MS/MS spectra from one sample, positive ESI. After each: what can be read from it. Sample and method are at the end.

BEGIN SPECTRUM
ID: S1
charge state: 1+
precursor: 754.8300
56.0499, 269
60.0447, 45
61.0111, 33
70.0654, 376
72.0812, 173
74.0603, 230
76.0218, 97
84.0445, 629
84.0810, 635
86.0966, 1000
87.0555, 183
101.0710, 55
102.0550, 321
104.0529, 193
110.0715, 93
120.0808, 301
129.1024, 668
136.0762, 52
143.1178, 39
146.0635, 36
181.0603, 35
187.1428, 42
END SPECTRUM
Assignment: By mass alone: 136.0762 C8H10NO+, 129.1024 C6H13N2O+, 120.0808 C8H10N+, 110.0715 C5H8N3+, 102.0550 C4H8NO2+, 101.0710 C4H9N2O+, 87.0555 C3H7N2O+, 86.0966 C5H12N+, 84.0810 C5H10N+, 84.0445 C4H6NO+, 74.0603 C3H8NO+, 72.0812 C4H10N+, 70.0654 C4H8N+, 56.0499 C3H6N+. Possible markers: 120.0808 (phenylalanine immonium), 86.0966 (leucine or isoleucine immonium), 84.0810 (lysine or pipecolate immonium). Eluted at 244 s.

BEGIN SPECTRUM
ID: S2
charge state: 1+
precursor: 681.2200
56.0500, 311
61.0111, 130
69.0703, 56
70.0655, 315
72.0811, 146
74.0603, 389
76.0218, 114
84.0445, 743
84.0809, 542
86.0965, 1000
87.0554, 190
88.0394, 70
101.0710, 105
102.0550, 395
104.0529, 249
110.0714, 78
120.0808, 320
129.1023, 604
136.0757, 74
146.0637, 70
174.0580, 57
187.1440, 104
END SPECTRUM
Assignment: By mass alone: 136.0757 C8H10NO+, 129.1023 C6H13N2O+, 120.0808 C8H10N+, 110.0714 C5H8N3+, 102.0550 C4H8NO2+, 101.0710 C4H9N2O+, 88.0394 C3H6NO2+, 87.0554 C3H7N2O+, 86.0965 C5H12N+, 84.0809 C5H10N+, 84.0445 C4H6NO+, 74.0603 C3H8NO+, 72.0811 C4H10N+, 70.0655 C4H8N+, 69.0703 C5H9+, 56.0500 C3H6N+. Possible markers: 120.0808 (phenylalanine immonium), 86.0965 (leucine or isoleucine immonium), 84.0809 (lysine or pipecolate immonium). Eluted at 245 s.

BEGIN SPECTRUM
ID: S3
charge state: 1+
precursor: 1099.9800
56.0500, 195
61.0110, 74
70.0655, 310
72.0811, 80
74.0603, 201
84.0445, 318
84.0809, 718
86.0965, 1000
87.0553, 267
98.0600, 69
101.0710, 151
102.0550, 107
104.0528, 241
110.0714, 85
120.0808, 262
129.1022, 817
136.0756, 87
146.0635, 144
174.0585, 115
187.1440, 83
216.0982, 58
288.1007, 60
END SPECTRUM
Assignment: By mass alone: 136.0756 C8H10NO+, 129.1022 C6H13N2O+, 120.0808 C8H10N+, 110.0714 C5H8N3+, 102.0550 C4H8NO2+, 101.0710 C4H9N2O+, 98.0600 C5H8NO+, 87.0553 C3H7N2O+, 86.0965 C5H12N+, 84.0809 C5H10N+, 84.0445 C4H6NO+, 74.0603 C3H8NO+, 72.0811 C4H10N+, 70.0655 C4H8N+, 56.0500 C3H6N+. Possible markers: 120.0808 (phenylalanine immonium), 86.0965 (leucine or isoleucine immonium), 84.0809 (lysine or pipecolate immonium). Eluted at 248 s.

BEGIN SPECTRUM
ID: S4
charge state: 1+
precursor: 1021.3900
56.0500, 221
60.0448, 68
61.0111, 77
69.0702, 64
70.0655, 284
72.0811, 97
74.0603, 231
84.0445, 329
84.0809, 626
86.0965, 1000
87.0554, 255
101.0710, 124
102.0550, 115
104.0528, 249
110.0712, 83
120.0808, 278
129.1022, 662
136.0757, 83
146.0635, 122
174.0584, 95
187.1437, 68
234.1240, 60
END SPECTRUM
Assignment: By mass alone: 136.0757 C8H10NO+, 129.1022 C6H13N2O+, 120.0808 C8H10N+, 110.0712 C5H8N3+, 102.0550 C4H8NO2+, 101.0710 C4H9N2O+, 87.0554 C3H7N2O+, 86.0965 C5H12N+, 84.0809 C5H10N+, 84.0445 C4H6NO+, 74.0603 C3H8NO+, 72.0811 C4H10N+, 70.0655 C4H8N+, 69.0702 C5H9+, 60.0448 C2H6NO+, 56.0500 C3H6N+. Possible markers: 120.0808 (phenylalanine immonium), 86.0965 (leucine or isoleucine immonium), 84.0809 (lysine or pipecolate immonium). Eluted at 249 s.

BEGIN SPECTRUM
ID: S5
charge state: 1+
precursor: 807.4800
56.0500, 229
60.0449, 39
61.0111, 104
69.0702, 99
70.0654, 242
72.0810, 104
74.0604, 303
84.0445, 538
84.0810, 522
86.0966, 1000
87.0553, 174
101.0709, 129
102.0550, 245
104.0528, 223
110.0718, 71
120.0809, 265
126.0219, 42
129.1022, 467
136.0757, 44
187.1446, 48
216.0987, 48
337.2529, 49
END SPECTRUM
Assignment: By mass alone: 129.1022 C6H13N2O+, 120.0809 C8H10N+, 110.0718 C5H8N3+, 102.0550 C4H8NO2+, 101.0709 C4H9N2O+, 87.0553 C3H7N2O+, 86.0966 C5H12N+, 84.0810 C5H10N+, 84.0445 C4H6NO+, 74.0604 C3H8NO+, 72.0810 C4H10N+, 70.0654 C4H8N+, 69.0702 C5H9+, 56.0500 C3H6N+. Possible markers: 120.0809 (phenylalanine immonium), 86.0966 (leucine or isoleucine immonium), 84.0810 (lysine or pipecolate immonium). Eluted at 250 s.

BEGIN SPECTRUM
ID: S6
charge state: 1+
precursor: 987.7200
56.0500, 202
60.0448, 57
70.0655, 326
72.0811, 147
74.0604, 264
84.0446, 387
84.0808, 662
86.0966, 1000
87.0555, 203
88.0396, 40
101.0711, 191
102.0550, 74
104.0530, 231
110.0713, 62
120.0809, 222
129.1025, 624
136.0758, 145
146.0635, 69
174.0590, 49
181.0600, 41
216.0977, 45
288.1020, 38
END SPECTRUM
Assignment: By mass alone: 136.0758 C8H10NO+, 129.1025 C6H13N2O+, 120.0809 C8H10N+, 110.0713 C5H8N3+, 102.0550 C4H8NO2+, 101.0711 C4H9N2O+, 87.0555 C3H7N2O+, 86.0966 C5H12N+, 84.0808 C5H10N+, 84.0446 C4H6NO+, 74.0604 C3H8NO+, 72.0811 C4H10N+, 70.0655 C4H8N+, 60.0448 C2H6NO+, 56.0500 C3H6N+. Possible markers: 120.0809 (phenylalanine immonium), 86.0966 (leucine or isoleucine immonium), 84.0808 (lysine or pipecolate immonium). Eluted at 257 s.

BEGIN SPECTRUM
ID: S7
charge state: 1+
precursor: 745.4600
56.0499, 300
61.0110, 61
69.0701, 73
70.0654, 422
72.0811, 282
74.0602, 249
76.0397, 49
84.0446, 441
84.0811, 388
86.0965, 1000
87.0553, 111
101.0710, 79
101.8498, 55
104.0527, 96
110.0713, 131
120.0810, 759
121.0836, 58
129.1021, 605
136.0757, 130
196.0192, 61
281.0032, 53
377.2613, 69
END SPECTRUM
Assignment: By mass alone: 136.0757 C8H10NO+, 129.1021 C6H13N2O+, 120.0810 C8H10N+, 110.0713 C5H8N3+, 101.0710 C4H9N2O+, 87.0553 C3H7N2O+, 86.0965 C5H12N+, 84.0811 C5H10N+, 84.0446 C4H6NO+, 74.0602 C3H8NO+, 72.0811 C4H10N+, 70.0654 C4H8N+, 69.0701 C5H9+, 56.0499 C3H6N+. Possible markers: 120.0810 (phenylalanine immonium), 86.0965 (leucine or isoleucine immonium), 84.0811 (lysine or pipecolate immonium). Eluted at 260 s.

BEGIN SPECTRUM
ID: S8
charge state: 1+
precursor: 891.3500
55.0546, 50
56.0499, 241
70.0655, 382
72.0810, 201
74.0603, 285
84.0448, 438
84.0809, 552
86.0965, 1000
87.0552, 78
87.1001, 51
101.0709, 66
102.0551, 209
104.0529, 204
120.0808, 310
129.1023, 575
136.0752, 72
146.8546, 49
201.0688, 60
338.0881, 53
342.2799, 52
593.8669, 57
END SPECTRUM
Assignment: By mass alone: 129.1023 C6H13N2O+, 120.0808 C8H10N+, 102.0551 C4H8NO2+, 101.0709 C4H9N2O+, 87.0552 C3H7N2O+, 86.0965 C5H12N+, 84.0809 C5H10N+, 84.0448 C4H6NO+, 74.0603 C3H8NO+, 72.0810 C4H10N+, 70.0655 C4H8N+, 56.0499 C3H6N+. Possible markers: 120.0808 (phenylalanine immonium), 86.0965 (leucine or isoleucine immonium), 84.0809 (lysine or pipecolate immonium). Eluted at 264 s.

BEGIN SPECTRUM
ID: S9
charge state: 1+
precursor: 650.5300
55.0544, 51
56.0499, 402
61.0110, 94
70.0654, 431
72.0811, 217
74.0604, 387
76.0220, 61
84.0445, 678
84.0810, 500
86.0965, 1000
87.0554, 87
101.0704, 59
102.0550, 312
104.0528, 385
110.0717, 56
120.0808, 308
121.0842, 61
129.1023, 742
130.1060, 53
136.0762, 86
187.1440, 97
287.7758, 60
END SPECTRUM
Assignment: By mass alone: 136.0762 C8H10NO+, 129.1023 C6H13N2O+, 120.0808 C8H10N+, 110.0717 C5H8N3+, 102.0550 C4H8NO2+, 87.0554 C3H7N2O+, 86.0965 C5H12N+, 84.0810 C5H10N+, 84.0445 C4H6NO+, 74.0604 C3H8NO+, 72.0811 C4H10N+, 70.0654 C4H8N+, 56.0499 C3H6N+, 55.0544 C4H7+. Possible markers: 120.0808 (phenylalanine immonium), 86.0965 (leucine or isoleucine immonium), 84.0810 (lysine or pipecolate immonium). Eluted at 266 s.

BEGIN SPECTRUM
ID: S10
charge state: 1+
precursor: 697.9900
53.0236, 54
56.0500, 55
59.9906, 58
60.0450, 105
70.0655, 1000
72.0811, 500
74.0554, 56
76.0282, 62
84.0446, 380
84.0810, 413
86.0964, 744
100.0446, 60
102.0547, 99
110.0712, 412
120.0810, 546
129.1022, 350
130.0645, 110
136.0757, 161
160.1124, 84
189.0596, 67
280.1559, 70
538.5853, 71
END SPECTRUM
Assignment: By mass alone: 160.1124 C11H14N+, 136.0757 C8H10NO+, 129.1022 C6H13N2O+, 120.0810 C8H10N+, 110.0712 C5H8N3+, 102.0547 C4H8NO2+, 86.0964 C5H12N+, 84.0810 C5H10N+, 84.0446 C4H6NO+, 72.0811 C4H10N+, 70.0655 C4H8N+, 60.0450 C2H6NO+, 56.0500 C3H6N+. Possible markers: 136.0757 (tyrosine immonium), 120.0810 (phenylalanine immonium), 110.0712 (histidine immonium). Eluted at 274 s.

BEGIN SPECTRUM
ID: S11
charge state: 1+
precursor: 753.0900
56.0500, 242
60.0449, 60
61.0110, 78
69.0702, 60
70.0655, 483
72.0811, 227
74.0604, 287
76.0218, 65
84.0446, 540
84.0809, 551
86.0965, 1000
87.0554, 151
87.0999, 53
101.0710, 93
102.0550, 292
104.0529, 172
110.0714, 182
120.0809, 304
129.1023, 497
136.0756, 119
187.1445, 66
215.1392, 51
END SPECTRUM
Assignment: By mass alone: 136.0756 C8H10NO+, 129.1023 C6H13N2O+, 120.0809 C8H10N+, 110.0714 C5H8N3+, 102.0550 C4H8NO2+, 101.0710 C4H9N2O+, 87.0554 C3H7N2O+, 86.0965 C5H12N+, 84.0809 C5H10N+, 84.0446 C4H6NO+, 74.0604 C3H8NO+, 72.0811 C4H10N+, 70.0655 C4H8N+, 69.0702 C5H9+, 60.0449 C2H6NO+, 56.0500 C3H6N+. Possible markers: 120.0809 (phenylalanine immonium), 110.0714 (histidine immonium), 86.0965 (leucine or isoleucine immonium). Eluted at 277 s.

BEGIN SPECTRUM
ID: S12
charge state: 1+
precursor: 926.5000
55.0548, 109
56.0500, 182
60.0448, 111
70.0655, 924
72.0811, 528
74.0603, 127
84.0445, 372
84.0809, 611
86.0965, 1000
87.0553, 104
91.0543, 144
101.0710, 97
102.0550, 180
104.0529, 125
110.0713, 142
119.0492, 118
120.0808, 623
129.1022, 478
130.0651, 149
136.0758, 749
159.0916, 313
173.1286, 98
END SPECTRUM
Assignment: By mass alone: 173.1286 C8H17N2O2+, 159.0916 C10H11N2+, 136.0758 C8H10NO+, 130.0651 C9H8N+, 129.1022 C6H13N2O+, 120.0808 C8H10N+, 110.0713 C5H8N3+, 102.0550 C4H8NO2+, 101.0710 C4H9N2O+, 91.0543 C7H7+, 87.0553 C3H7N2O+, 86.0965 C5H12N+, 84.0809 C5H10N+, 84.0445 C4H6NO+, 74.0603 C3H8NO+, 72.0811 C4H10N+, 70.0655 C4H8N+, 60.0448 C2H6NO+, 56.0500 C3H6N+, 55.0548 C4H7+. Possible markers: 159.0916 (tryptophan immonium), 136.0758 (tyrosine immonium), 120.0808 (phenylalanine immonium). Eluted at 288 s.

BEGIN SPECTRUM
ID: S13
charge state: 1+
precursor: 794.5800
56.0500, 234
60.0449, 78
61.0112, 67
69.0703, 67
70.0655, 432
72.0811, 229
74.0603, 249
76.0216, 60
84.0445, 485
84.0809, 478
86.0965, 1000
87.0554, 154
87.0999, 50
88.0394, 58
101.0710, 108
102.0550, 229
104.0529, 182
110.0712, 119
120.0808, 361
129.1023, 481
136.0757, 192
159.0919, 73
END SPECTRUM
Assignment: By mass alone: 159.0919 C10H11N2+, 136.0757 C8H10NO+, 129.1023 C6H13N2O+, 120.0808 C8H10N+, 110.0712 C5H8N3+, 102.0550 C4H8NO2+, 101.0710 C4H9N2O+, 88.0394 C3H6NO2+, 87.0554 C3H7N2O+, 86.0965 C5H12N+, 84.0809 C5H10N+, 84.0445 C4H6NO+, 74.0603 C3H8NO+, 72.0811 C4H10N+, 70.0655 C4H8N+, 69.0703 C5H9+, 60.0449 C2H6NO+, 56.0500 C3H6N+. Possible markers: 136.0757 (tyrosine immonium), 120.0808 (phenylalanine immonium), 86.0965 (leucine or isoleucine immonium). Eluted at 293 s.

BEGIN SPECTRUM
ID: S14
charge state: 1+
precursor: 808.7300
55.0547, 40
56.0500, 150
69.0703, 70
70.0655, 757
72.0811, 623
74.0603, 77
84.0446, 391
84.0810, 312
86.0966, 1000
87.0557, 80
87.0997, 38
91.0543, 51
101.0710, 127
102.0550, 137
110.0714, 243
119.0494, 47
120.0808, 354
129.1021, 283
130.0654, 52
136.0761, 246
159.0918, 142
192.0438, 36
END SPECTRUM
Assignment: By mass alone: 159.0918 C10H11N2+, 136.0761 C8H10NO+, 130.0654 C9H8N+, 129.1021 C6H13N2O+, 120.0808 C8H10N+, 110.0714 C5H8N3+, 102.0550 C4H8NO2+, 101.0710 C4H9N2O+, 91.0543 C7H7+, 87.0557 C3H7N2O+, 86.0966 C5H12N+, 84.0810 C5H10N+, 84.0446 C4H6NO+, 74.0603 C3H8NO+, 72.0811 C4H10N+, 70.0655 C4H8N+, 69.0703 C5H9+, 56.0500 C3H6N+. Possible markers: 136.0761 (tyrosine immonium), 120.0808 (phenylalanine immonium), 110.0714 (histidine immonium). Eluted at 295 s.

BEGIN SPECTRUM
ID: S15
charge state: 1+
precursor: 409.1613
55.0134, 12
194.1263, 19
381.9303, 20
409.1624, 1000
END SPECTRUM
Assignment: Tentative composition C22H26NaO6+. A better scan would help confirm this. Eluted at 301 s.

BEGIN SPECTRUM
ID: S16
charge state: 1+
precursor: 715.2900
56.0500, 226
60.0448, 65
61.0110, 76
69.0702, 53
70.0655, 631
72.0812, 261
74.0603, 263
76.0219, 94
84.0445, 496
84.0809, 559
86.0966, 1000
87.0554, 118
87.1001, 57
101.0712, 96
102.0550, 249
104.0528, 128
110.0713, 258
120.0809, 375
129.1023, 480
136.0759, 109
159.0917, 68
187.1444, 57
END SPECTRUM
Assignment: By mass alone: 159.0917 C10H11N2+, 136.0759 C8H10NO+, 129.1023 C6H13N2O+, 120.0809 C8H10N+, 110.0713 C5H8N3+, 102.0550 C4H8NO2+, 101.0712 C4H9N2O+, 87.0554 C3H7N2O+, 86.0966 C5H12N+, 84.0809 C5H10N+, 84.0445 C4H6NO+, 74.0603 C3H8NO+, 72.0812 C4H10N+, 70.0655 C4H8N+, 69.0702 C5H9+, 60.0448 C2H6NO+, 56.0500 C3H6N+. Possible markers: 120.0809 (phenylalanine immonium), 110.0713 (histidine immonium), 86.0966 (leucine or isoleucine immonium). Eluted at 305 s.

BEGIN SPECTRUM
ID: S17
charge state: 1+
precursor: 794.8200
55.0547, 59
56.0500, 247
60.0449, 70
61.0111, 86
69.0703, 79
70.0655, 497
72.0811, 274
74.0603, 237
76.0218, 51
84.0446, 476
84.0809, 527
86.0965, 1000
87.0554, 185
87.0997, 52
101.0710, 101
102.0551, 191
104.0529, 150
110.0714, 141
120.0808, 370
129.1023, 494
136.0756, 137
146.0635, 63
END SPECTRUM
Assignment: By mass alone: 136.0756 C8H10NO+, 129.1023 C6H13N2O+, 120.0808 C8H10N+, 110.0714 C5H8N3+, 102.0551 C4H8NO2+, 101.0710 C4H9N2O+, 87.0554 C3H7N2O+, 86.0965 C5H12N+, 84.0809 C5H10N+, 84.0446 C4H6NO+, 74.0603 C3H8NO+, 72.0811 C4H10N+, 70.0655 C4H8N+, 69.0703 C5H9+, 60.0449 C2H6NO+, 56.0500 C3H6N+, 55.0547 C4H7+. Possible markers: 120.0808 (phenylalanine immonium), 86.0965 (leucine or isoleucine immonium), 84.0809 (lysine or pipecolate immonium). Eluted at 311 s.

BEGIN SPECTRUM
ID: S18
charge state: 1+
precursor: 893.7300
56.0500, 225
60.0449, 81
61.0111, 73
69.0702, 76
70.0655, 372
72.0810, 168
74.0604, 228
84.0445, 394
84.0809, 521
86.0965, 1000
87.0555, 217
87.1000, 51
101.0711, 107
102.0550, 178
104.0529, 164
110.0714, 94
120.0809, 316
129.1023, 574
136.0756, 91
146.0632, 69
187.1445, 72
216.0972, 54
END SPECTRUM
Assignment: By mass alone: 136.0756 C8H10NO+, 129.1023 C6H13N2O+, 120.0809 C8H10N+, 110.0714 C5H8N3+, 102.0550 C4H8NO2+, 101.0711 C4H9N2O+, 87.0555 C3H7N2O+, 86.0965 C5H12N+, 84.0809 C5H10N+, 84.0445 C4H6NO+, 74.0604 C3H8NO+, 72.0810 C4H10N+, 70.0655 C4H8N+, 69.0702 C5H9+, 60.0449 C2H6NO+, 56.0500 C3H6N+. Possible markers: 120.0809 (phenylalanine immonium), 86.0965 (leucine or isoleucine immonium), 84.0809 (lysine or pipecolate immonium). Eluted at 312 s.

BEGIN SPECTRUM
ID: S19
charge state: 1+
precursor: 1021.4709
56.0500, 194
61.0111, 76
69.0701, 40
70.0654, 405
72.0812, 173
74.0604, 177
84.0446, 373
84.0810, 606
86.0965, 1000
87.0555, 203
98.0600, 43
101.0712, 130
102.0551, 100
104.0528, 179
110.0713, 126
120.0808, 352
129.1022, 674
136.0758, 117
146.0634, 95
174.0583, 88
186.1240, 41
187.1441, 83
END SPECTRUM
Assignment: By mass alone: 136.0758 C8H10NO+, 129.1022 C6H13N2O+, 120.0808 C8H10N+, 110.0713 C5H8N3+, 102.0551 C4H8NO2+, 101.0712 C4H9N2O+, 87.0555 C3H7N2O+, 86.0965 C5H12N+, 84.0810 C5H10N+, 84.0446 C4H6NO+, 74.0604 C3H8NO+, 72.0812 C4H10N+, 70.0654 C4H8N+, 56.0500 C3H6N+. Possible markers: 120.0808 (phenylalanine immonium), 86.0965 (leucine or isoleucine immonium), 84.0810 (lysine or pipecolate immonium). Eluted at 324 s.

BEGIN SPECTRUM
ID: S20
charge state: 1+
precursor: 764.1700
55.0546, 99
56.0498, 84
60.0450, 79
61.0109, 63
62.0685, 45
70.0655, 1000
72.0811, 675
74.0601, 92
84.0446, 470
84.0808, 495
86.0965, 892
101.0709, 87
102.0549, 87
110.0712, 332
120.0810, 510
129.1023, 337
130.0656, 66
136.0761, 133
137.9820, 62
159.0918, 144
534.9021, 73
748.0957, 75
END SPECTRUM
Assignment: By mass alone: 159.0918 C10H11N2+, 136.0761 C8H10NO+, 130.0656 C9H8N+, 129.1023 C6H13N2O+, 120.0810 C8H10N+, 110.0712 C5H8N3+, 102.0549 C4H8NO2+, 101.0709 C4H9N2O+, 86.0965 C5H12N+, 84.0808 C5H10N+, 84.0446 C4H6NO+, 74.0601 C3H8NO+, 72.0811 C4H10N+, 70.0655 C4H8N+, 56.0498 C3H6N+, 55.0546 C4H7+. Possible markers: 120.0810 (phenylalanine immonium), 110.0712 (histidine immonium), 86.0965 (leucine or isoleucine immonium). Eluted at 326 s.

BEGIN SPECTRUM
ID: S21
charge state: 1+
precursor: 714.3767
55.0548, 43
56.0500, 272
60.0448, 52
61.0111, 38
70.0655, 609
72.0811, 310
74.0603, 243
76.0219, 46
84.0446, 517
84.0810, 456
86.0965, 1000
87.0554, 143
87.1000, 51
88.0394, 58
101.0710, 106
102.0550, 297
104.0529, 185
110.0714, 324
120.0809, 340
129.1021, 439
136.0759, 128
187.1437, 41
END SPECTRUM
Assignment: By mass alone: 136.0759 C8H10NO+, 129.1021 C6H13N2O+, 120.0809 C8H10N+, 110.0714 C5H8N3+, 102.0550 C4H8NO2+, 101.0710 C4H9N2O+, 88.0394 C3H6NO2+, 87.0554 C3H7N2O+, 86.0965 C5H12N+, 84.0810 C5H10N+, 84.0446 C4H6NO+, 74.0603 C3H8NO+, 72.0811 C4H10N+, 70.0655 C4H8N+, 60.0448 C2H6NO+, 56.0500 C3H6N+. Possible markers: 120.0809 (phenylalanine immonium), 110.0714 (histidine immonium), 86.0965 (leucine or isoleucine immonium). Formula candidates: C42H56N3O3S2+ (score 0.23, explains 98%). Eluted at 328 s.

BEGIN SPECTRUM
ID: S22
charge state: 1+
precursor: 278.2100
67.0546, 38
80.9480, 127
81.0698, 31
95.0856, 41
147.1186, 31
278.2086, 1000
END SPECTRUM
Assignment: Tentative composition C15H29NNaO2+. Another ion of the same compound would help confirm this. Eluted at 332 s.

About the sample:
Organism or sample type: Mus musculus
Instrument: Q Exactive
Study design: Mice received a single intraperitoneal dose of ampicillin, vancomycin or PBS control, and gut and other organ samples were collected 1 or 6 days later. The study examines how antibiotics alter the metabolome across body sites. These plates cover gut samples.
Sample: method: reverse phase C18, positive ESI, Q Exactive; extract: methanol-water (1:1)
Title: ABX 3D Mouse Plates 1-16
